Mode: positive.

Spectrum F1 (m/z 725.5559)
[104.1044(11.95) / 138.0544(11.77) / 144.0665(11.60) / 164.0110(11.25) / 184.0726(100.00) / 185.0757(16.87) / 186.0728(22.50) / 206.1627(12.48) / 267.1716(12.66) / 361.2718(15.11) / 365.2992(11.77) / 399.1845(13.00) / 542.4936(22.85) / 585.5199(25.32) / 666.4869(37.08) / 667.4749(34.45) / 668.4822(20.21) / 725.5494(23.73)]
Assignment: Ion formula probably C41H78N2O6P+. Estimated probability 0.75. RT = 8.4 min.
Assigned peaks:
  138.0544 C7H8NO2+
  144.0665 C9H8N2+•
  164.0110 C4H7NO4P+
  184.0726 C5H15NO4P+
  361.2718 C23H37O3+
  542.4936 C36H64NO2+
  666.4869 C38H69NO6P+
  667.4749 C37H68N2O6P+
  668.4822 C37H69N2O6P+•
  725.5494 precursor

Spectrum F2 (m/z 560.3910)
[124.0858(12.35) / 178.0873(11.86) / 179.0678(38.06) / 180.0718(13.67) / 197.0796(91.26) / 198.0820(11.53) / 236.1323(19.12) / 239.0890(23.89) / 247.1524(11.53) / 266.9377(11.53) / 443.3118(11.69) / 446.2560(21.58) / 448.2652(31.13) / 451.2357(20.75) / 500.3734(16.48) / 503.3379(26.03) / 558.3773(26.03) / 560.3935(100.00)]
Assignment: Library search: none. No formula scored well. Neutral losses: C2H4O2 to 500.3734. Low-mass fragments fit 124.0858 C6H10N3+. RT = 9.0 min

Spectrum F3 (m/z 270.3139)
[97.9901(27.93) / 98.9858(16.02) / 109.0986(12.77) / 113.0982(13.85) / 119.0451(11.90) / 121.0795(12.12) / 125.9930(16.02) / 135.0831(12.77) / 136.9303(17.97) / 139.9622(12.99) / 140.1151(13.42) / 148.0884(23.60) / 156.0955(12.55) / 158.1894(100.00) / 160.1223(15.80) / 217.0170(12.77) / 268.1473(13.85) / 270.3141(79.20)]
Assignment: The ion is C18H40N+. Some main peaks are unassigned, so the spectrum may be mixed. RT = 6.2 min

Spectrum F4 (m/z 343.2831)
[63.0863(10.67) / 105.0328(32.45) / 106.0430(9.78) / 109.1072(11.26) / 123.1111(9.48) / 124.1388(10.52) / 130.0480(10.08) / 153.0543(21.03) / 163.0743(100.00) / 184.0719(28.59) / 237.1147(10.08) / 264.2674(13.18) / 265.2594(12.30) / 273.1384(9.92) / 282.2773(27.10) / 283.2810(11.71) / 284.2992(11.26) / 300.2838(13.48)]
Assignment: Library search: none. Formula candidates: C20H39O4+ 0.21. RT = 6.4 min

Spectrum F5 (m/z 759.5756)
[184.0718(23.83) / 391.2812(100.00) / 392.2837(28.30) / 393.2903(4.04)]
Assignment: Ion formula probably C44H80NaO8+. Estimated probability 0.78. RT = 9.3 min.
Assigned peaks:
  184.0718 C9H12O4+•

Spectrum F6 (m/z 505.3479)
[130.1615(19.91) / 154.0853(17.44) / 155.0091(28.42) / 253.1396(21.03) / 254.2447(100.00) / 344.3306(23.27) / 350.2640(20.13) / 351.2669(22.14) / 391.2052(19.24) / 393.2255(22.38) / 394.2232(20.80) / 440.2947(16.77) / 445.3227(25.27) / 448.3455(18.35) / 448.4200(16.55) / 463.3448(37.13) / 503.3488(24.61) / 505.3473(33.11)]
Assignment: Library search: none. No formula scored well. RT = 9.0 min

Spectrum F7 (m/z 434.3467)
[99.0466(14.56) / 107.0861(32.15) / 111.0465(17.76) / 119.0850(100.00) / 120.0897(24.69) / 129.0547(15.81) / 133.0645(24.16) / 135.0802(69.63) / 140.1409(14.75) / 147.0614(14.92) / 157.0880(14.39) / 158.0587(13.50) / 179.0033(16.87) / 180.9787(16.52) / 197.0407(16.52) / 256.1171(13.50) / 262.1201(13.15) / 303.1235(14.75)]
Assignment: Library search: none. Formula candidates: C23H48NO6+ 0.22. Low-mass fragments fit 129.0547 C6H9O3+, 119.0850 C9H11+, 107.0861 C8H11+. RT = 5.8 min

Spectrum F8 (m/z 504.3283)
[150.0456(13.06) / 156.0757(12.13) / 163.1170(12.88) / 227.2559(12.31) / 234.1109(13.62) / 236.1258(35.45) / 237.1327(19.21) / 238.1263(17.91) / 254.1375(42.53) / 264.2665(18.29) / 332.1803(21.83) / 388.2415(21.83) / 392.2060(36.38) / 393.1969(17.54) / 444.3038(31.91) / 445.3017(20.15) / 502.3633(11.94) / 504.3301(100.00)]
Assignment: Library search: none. No formula scored well. Low-mass fragments fit 156.0757 C6H10N3O2+. RT = 8.3 min

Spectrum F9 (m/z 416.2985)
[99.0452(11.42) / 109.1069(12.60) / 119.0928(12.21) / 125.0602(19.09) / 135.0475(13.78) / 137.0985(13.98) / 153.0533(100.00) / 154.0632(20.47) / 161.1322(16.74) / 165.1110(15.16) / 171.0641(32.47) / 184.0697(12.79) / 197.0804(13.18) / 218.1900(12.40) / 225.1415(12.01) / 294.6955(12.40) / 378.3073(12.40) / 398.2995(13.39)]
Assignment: Ion formula probably C22H42NO6+. RT = 8.2 min

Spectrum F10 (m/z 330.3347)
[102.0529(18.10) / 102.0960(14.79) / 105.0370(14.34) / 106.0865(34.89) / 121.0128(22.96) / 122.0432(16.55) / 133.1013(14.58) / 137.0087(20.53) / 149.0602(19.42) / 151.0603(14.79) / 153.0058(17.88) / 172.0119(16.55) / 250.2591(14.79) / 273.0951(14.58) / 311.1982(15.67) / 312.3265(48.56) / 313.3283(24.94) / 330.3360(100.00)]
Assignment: The ion is C20H44NO2+. Some main peaks are unassigned, so the spectrum may be mixed. RT = 6.5 min

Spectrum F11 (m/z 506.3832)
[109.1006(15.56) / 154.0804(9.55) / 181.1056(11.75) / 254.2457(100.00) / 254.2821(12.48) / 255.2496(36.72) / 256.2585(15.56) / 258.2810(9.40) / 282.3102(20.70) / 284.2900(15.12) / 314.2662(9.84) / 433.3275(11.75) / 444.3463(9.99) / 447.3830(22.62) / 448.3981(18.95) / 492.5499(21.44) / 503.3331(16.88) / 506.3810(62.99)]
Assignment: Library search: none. No formula scored well. Low-mass fragments fit 109.1006 C8H13+. RT = 9.1 min

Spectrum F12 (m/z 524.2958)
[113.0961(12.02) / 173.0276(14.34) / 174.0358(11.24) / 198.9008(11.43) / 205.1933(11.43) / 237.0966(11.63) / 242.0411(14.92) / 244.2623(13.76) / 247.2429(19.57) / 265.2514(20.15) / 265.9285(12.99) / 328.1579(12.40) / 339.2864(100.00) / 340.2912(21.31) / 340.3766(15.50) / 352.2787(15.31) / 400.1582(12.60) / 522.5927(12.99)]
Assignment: A weak lead: LPS 18:1, C24H46NO9P, [M+H]+. RT = 5.7 min

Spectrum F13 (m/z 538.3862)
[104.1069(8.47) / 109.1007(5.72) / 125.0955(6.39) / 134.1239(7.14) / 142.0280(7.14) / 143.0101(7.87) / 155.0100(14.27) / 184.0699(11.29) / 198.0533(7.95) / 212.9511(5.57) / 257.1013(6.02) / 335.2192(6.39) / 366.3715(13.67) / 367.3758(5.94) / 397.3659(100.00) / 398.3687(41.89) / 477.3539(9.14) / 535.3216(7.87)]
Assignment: Ion formula probably C27H57NO7P+. Estimated probability 0.58. RT = 8.2 min.
Assigned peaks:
  104.1069 C5H14NO+
  109.1007 C8H13+
  125.0955 C8H13O+
  143.0101 C2H8O5P+
  155.0100 C3H8O5P+
  366.3715 C24H48NO+
  397.3659 C25H49O3+

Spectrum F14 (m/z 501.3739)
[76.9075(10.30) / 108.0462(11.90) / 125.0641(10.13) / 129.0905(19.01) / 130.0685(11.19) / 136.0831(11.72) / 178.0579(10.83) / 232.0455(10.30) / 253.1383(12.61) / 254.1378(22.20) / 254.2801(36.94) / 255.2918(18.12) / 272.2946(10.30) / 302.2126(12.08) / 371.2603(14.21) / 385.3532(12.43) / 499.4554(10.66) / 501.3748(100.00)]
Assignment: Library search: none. No formula scored well. RT = 7.9 min

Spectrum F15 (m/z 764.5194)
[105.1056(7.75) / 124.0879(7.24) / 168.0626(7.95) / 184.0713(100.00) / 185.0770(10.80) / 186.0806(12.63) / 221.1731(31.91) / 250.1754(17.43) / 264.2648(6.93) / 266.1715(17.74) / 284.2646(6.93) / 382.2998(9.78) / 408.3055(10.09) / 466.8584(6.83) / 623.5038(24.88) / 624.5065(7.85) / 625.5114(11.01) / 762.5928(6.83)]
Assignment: Ion formula probably C43H75NO8P+. Estimated probability 0.84. RT = 8.4 min.
Assigned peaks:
  184.0713 C5H15NO4P+
  221.1731 C11H25O4+
  623.5038 C41H67O4+

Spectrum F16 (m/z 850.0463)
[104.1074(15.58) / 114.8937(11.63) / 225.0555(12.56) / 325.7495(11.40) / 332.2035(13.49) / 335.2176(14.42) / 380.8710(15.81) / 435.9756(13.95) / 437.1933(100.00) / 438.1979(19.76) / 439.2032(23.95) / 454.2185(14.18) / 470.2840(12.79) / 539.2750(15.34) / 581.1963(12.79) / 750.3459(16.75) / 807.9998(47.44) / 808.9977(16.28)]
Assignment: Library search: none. No formula scored well. Neutral losses: C3H6 to 807.9998. Low-mass fragments fit 104.1074 C5H14NO+. Possible markers: 104.1074 (choline). RT = 6.1 min

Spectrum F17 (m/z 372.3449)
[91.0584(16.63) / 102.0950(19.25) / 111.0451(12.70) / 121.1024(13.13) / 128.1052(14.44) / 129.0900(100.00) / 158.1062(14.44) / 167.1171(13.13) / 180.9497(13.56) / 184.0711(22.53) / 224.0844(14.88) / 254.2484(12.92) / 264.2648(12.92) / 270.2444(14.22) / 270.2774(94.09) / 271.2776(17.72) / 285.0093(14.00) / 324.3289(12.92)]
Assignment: The ion is C22H46NO3+. Some main peaks are unassigned, so the spectrum may be mixed. RT = 6.6 min

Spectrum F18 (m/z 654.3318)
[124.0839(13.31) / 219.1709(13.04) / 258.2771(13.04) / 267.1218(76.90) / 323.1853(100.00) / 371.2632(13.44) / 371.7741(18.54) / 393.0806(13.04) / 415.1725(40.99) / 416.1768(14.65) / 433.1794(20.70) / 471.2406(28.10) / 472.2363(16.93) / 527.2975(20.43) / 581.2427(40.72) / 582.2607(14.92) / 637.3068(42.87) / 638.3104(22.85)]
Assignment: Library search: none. No formula scored well. Neutral losses: NH3 to 637.3068. RT = 8.1 min

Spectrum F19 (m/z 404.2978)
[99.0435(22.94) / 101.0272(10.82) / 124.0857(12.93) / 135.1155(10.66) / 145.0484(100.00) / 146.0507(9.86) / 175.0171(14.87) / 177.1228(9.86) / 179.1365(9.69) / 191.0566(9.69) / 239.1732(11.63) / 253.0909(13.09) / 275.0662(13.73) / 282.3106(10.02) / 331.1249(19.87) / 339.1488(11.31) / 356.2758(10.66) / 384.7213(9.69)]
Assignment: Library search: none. No formula scored well. RT = 5.9 min

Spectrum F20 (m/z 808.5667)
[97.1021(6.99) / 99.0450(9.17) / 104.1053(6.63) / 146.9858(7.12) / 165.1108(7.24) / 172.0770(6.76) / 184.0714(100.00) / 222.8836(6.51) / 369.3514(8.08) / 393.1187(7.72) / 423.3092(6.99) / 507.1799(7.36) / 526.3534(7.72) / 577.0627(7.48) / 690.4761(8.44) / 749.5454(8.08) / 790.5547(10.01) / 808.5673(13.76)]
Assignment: Likely formula C42H82NO11P ([M+H]+, ion C42H83NO11P+). Likely class: Glycerophospholipids. Estimated probability 0.75. RT = 7.6 min.
Chance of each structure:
  44% CCCCCCCCCCCCCCCC(=O)OCC(COP(=O)([O-])OCC[N+](C)(C)C)OC(=O)CCCCCCCC1OOC(CCCCCCCC)O1 as [M+H]+
  7% CCCCCCCCCCCCCCCC(=O)OCC(COP(=O)(O)OCC[N+](C)(C)C)OC(=O)CCCCCCCC1OOOC1CCCCCCCC as [M]+
  49% none of these
Assigned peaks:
  165.1108 C7H17O4+
  184.0714 C5H15NO4P+
  369.3514 C27H45+
  423.3092 C25H43O5+
  790.5547 C42H81NO10P+
  808.5673 precursor

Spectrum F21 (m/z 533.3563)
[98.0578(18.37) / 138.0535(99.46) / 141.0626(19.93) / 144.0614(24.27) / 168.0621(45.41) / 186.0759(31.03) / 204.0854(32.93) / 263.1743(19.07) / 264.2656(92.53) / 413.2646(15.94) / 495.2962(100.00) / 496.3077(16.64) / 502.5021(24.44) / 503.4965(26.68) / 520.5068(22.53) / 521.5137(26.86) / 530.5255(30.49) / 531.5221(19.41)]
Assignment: Ion formula probably C30H49N2O6+. A better scan would help confirm this. RT = 9.3 min

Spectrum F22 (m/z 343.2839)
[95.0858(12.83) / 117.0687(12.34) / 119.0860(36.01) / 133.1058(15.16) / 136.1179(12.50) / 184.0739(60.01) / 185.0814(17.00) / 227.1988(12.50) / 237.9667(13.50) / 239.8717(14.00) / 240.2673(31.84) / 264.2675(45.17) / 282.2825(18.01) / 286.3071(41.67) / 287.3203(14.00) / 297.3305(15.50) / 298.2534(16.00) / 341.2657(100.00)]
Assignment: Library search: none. No formula scored well. Low-mass fragments fit 119.0860 C9H11+, 95.0858 C7H11+. RT = 7.3 min

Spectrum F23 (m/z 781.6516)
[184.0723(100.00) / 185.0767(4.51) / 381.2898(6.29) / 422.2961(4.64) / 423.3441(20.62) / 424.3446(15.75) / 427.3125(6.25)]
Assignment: Probably SM 41:2;O2, C46H91N2O6P, as [M+H-H2O]+. Estimated probability 0.75. RT = 8.7 min.
Assigned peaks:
  184.0723 C5H15NO4P+

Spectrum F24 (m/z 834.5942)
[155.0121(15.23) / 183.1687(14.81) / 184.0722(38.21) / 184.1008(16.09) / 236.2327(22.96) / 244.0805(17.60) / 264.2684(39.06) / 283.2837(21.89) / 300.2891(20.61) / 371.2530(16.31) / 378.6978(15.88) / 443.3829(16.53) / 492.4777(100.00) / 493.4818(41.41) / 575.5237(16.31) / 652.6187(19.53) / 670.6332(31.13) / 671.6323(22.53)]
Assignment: Likely formula C48H84NO8P ([M+H]+, ion C48H85NO8P+). A better scan would help confirm this. Estimated probability 0.85. RT = 8.8 min.
Assigned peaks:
  184.0722 C5H15NO4P+
  264.2684 C18H34N+
  300.2891 C18H38NO2+
  371.2530 C17H40O6P+
  492.4777 C32H62NO2+
  671.6323 C45H83O3+

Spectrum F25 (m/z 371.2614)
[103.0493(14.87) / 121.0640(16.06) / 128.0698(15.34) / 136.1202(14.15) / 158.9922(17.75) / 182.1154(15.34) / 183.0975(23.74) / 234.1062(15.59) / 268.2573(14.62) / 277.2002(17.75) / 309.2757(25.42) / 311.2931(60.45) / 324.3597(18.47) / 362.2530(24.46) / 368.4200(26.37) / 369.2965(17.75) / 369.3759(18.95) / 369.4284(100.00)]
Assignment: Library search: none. No formula scored well. Low-mass fragments fit 103.0493 C3H7N2O2+. RT = 7.6 min

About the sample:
Organism or sample type: Homo sapiens
Instrument: maXis
Run details: dose: pH 6; clinical group: cystic fibrosis; material: cystic fibrosis sputum; treatment: culture in medium at set pH
Title: WinCF pH Experiment Dec 2015
Tags: Cystic Fibrosis
